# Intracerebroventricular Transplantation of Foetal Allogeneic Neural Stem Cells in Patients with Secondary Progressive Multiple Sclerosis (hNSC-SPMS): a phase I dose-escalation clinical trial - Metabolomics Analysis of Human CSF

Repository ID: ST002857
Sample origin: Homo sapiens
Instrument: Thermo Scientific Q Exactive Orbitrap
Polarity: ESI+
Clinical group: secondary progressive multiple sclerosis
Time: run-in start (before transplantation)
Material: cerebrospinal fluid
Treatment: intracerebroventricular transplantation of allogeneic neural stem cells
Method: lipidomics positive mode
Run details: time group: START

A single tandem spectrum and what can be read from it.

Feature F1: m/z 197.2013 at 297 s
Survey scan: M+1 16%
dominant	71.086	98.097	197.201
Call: Composition C12H25N2+; not identified further. This scan alone may not settle the call. (p = 0.95).
Structure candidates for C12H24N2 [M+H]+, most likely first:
2-N,3-N-dibutylbutane-2,3-diimine, CCCCN=C(C)C(C)=NCCCC (0.07)
N,N-diethyl-N',N'-bis(prop-2-enyl)ethane-1,2-diamine, C=CCN(CC=C)CCN(CC)CC (0.03)
CC1CC(C)(C)NC2CCCCC2N1 (0.03)
something else (0.87)
Annotated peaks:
71.086 C5H11+ loss of C7H14N2
98.097 C6H12N+ loss of C6H13N
197.201 C12H25N2+ precursor
